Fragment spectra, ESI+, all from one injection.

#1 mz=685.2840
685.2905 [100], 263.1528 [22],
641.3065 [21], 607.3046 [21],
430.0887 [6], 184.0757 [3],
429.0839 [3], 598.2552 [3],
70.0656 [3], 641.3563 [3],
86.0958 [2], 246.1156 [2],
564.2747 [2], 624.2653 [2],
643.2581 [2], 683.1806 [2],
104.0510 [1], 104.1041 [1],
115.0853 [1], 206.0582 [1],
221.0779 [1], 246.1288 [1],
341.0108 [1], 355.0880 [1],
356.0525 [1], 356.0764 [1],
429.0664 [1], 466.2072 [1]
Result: By mass alone: 115.0853 C5H11N2O+, 86.0958 C5H12N+, 70.0656 C4H8N+. No confident formula. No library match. tR 8.9 min.

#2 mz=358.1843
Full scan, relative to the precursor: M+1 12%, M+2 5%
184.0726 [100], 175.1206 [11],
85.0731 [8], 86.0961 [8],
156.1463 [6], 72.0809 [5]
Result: By mass alone: 86.0961 C5H12N+. Tentative formulas, best first: C17H28NO7+ (73% of fragment height). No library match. tR 8.2 min.

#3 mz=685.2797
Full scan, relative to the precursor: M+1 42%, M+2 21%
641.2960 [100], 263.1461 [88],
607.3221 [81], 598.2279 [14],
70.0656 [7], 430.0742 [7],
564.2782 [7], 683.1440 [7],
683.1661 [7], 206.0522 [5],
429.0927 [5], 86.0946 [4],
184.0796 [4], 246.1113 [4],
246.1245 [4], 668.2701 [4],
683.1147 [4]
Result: By mass alone: 70.0656 C4H8N+. No confident formula. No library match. tR 8.9 min.

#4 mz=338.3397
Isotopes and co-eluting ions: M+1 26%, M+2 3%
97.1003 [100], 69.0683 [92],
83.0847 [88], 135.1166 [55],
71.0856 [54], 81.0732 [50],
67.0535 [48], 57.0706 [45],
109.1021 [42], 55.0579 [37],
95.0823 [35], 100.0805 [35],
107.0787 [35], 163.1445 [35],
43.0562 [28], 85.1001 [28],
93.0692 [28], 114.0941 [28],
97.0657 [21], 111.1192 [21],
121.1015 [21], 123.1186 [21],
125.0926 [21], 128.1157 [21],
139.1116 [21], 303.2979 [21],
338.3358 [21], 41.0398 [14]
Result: Likely the lipid FA 22:1 amide (C22H43NO, [M+H]+). tR 9.6 min.
Peaks: 139.1116 = C9H15O+ | 135.1166 = C10H15+ | 121.1015 = C9H13+ | 109.1021 = C8H13+ | 97.1003 = C7H13+ | 97.0657 = C6H9O+ | 93.0692 = C7H9+ | 85.1001 = C6H13+ | 83.0847 = C6H11+ | 71.0856 = C5H11+ | 69.0683 = C5H9+ | 67.0535 = C5H7+ | 57.0706 = C4H9+ | 41.0398 = C3H5+

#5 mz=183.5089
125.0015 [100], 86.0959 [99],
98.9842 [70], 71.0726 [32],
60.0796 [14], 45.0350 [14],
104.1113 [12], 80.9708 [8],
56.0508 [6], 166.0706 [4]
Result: No confident formula. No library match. The spectrum may be mixed. tR 8.3 min.

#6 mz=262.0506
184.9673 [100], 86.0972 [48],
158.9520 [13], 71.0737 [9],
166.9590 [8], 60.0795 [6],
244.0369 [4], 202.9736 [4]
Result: By mass alone: 86.0972 C5H12N+, 60.0795 C3H10N+. Tentative formulas, best first: C8H17KNO4S+ (82% of fragment height). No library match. tR 8.5 min.

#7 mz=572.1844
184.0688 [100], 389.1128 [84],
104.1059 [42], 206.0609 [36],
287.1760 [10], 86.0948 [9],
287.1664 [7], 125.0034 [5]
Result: By mass alone: 104.1059 C5H14NO+, 86.0948 C5H12N+. No confident formula. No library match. tR 8.2 min.

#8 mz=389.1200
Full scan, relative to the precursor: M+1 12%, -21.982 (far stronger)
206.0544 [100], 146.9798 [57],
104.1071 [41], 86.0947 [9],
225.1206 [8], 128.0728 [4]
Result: [2M+Na]+ of C5H14NO4P; best candidate, uncertain: Phosphocholine, C[N+](C)(C)CCOP(=O)([O-])O. Another ion of the same compound would help confirm this. tR 8.3 min.
Peaks: 206.0544 = C5H14NNaO4P+ | 104.1071 = C5H14NO+

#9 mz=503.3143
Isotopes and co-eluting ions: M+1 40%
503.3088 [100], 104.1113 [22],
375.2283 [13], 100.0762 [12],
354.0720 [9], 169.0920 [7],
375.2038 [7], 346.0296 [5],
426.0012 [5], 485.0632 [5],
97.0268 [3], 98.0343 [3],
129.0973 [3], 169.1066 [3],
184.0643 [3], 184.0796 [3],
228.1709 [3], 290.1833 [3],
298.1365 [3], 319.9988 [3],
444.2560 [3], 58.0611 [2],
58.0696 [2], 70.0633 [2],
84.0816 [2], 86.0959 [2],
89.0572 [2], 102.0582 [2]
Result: By mass alone: 86.0959 C5H12N+, 84.0816 C5H10N+. No confident formula. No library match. tR 8.6 min.

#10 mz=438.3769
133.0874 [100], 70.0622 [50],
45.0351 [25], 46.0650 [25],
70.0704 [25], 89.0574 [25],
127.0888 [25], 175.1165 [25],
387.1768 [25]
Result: The ion is C23H52NO6+. A better scan would help confirm this. The spectrum may be mixed. tR 9.6 min.

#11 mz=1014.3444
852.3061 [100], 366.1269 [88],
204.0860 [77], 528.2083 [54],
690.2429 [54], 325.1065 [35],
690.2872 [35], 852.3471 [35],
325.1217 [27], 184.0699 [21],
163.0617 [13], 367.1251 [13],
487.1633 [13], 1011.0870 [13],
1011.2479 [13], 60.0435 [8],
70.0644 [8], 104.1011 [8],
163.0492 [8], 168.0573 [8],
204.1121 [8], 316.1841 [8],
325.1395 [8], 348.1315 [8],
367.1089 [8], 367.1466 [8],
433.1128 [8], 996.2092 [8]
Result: Ion formula probably C38H64NO30+. tR 8.6 min.
Peaks: 852.3061 = C36H54NO22+ | 690.2429 = C26H44NO20+ | 433.1128 = C21H21O10+ | 367.1466 = C29H19+ | 367.1251 = C14H23O11+ | 348.1315 = C14H22NO9+ | 325.1217 = C23H17O2+ | 325.1065 = C19H17O5+ | 204.0860 = C8H14NO5+ | 70.0644 = C4H8N+ | 60.0435 = C2H6NO+

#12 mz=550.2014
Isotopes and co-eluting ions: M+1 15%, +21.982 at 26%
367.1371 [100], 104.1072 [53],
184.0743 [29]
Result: By mass alone: 104.1072 C5H14NO+. Tentative formulas, best first: C23H37NO12P+ (100% of fragment height). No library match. tR 8.2 min.

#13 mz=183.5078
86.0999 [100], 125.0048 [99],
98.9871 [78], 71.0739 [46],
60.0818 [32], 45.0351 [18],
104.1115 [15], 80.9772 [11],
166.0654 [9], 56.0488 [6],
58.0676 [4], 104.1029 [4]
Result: No confident formula. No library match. The spectrum may be mixed. tR 8.3 min.

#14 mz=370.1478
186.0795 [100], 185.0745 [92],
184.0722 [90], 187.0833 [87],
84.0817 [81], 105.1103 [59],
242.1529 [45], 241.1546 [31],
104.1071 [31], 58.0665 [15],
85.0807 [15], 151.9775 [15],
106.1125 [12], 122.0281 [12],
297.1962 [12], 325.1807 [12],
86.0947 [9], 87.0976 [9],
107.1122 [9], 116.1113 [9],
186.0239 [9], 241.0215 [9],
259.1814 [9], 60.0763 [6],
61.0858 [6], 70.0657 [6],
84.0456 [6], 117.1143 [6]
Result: By mass alone: 117.1143 C4H13N4+, 104.1071 C5H14NO+, 84.0817 C5H10N+, 84.0456 C4H6NO+, 70.0657 C4H8N+, 58.0665 C3H8N+. No confident formula. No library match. tR 8.3 min.

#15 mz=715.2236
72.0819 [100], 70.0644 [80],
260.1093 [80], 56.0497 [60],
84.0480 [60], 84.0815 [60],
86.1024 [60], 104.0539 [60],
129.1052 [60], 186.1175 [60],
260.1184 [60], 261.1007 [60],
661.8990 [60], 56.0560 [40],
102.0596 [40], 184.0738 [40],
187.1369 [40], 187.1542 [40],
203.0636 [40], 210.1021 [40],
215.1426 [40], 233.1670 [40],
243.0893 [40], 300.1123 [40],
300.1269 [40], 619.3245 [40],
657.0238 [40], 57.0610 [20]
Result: By mass alone: 84.0815 C5H10N+, 72.0819 C4H10N+, 70.0644 C4H8N+, 56.0497 C3H6N+. No confident formula. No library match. The spectrum may be mixed. tR 8.7 min.

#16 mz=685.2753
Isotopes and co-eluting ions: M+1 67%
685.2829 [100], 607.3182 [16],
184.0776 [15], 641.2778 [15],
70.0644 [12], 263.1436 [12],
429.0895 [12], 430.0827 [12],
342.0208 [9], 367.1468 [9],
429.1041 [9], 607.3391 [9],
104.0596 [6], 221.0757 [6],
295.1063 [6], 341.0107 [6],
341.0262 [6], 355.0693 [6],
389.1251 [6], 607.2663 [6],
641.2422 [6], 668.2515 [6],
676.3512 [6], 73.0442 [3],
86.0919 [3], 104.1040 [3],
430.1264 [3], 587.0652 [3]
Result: Neutral losses: NH3 to 668.2515. By mass alone: 70.0644 C4H8N+. No confident formula. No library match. tR 8.4 min.

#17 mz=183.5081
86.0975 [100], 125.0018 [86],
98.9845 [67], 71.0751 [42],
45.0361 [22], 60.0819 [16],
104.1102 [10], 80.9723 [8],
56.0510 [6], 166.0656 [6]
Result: No confident formula. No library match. The spectrum may be mixed. tR 8.2 min.

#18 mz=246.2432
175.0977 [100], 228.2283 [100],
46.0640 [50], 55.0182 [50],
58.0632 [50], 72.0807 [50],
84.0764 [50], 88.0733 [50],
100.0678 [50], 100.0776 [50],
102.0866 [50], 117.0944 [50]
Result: The ion is C14H32NO2+. A better scan would help confirm this. Much of the strong signal is not assigned to this ion. The spectrum may be mixed. tR 9.6 min.

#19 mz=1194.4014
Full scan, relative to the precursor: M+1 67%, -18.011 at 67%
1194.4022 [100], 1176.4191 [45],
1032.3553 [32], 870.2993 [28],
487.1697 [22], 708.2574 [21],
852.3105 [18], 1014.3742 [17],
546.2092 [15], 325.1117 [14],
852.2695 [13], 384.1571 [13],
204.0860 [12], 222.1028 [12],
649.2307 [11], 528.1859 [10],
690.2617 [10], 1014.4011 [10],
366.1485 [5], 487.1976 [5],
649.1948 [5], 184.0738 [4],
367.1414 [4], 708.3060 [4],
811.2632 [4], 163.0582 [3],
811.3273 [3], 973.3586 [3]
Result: Neutral losses: C6H10O5 to 1032.3553, C12H20O10 to 870.2993. No confident formula. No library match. tR 8.4 min.

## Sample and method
Species: Homo sapiens
Instrument: ABI Sciex 6600 TripleTOF
Sample metadata: strain: PLC/PRF/5 (PLC) hepatocellular carcinoma cell line; genotype: circLARP2 knockout; material: Cultured cells; chromatography: HILIC; ACQUITY UPLC BEH Amide (100 x 2.1mm,1.7um)
Data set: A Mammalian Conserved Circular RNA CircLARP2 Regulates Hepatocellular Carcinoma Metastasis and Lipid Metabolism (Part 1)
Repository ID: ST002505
